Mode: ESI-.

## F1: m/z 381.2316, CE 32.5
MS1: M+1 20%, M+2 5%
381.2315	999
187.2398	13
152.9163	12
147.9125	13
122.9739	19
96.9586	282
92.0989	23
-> Tentative composition C18H37O6S-. This scan alone may not settle the call. It comes off at 2.2 min.

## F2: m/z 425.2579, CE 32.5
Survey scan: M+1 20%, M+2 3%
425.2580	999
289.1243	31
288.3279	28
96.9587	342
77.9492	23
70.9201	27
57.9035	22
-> Tentative composition C20H41O7S-. This scan alone may not settle the call. It comes off at 2.3 min.

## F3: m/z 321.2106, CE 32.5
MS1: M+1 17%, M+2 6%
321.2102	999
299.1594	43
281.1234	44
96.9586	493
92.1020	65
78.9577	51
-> Tentative composition C16H33O4S-. This ion alone may not settle the call. It comes off at 2.4 min.

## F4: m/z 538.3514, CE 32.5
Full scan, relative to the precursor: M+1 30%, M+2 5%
464.3145	999	C23H47NO6P- (C3H6O2 lost)
270.2764	33
239.2381	36
224.0690	353	C7H15NO5P-
177.1774	37
168.0426	77	C4H11NO4P-
152.9947	142	C3H6O5P-
136.1543	36
92.1023	55
78.9576	512
59.0123	394
-> A weak lead: LPC O-16:1, C24H50NO6P, [M+CH3COO]-. Estimated probability 0.58. It comes off at 2.4 min.

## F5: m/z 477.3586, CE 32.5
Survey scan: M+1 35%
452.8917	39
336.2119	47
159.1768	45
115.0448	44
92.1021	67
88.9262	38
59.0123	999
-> Tentative composition C29H49O5-. Much of the strong signal is not assigned to this ion. It comes off at 2.9 min.

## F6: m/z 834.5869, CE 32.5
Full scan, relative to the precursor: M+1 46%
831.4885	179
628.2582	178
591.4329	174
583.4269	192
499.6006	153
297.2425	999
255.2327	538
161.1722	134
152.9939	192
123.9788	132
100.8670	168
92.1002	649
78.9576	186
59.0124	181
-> Tentative composition C44H85NO11P-. It comes off at 3.1 min.

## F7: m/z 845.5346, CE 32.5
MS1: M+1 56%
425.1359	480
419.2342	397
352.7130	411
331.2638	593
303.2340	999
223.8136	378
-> Tentative composition C48H78O10P-. It comes off at 3.1 min.

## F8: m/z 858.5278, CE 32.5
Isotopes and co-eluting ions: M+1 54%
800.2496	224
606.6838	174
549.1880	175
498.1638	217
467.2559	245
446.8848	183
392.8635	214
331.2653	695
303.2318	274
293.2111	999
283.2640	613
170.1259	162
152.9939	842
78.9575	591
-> Likely formula C48H78NO10P ([M-H]-, ion C48H77NO10P-). It comes off at 3.1 min.

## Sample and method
Organism: Homo sapiens
Acquired on: Thermo Q Exactive Orbitrap
Extract: MeOH:MeCN:H2O (5:3:2)
Method: lipidomics, negative mode
Material: cultured CD34+-derived reticulocytes
Project: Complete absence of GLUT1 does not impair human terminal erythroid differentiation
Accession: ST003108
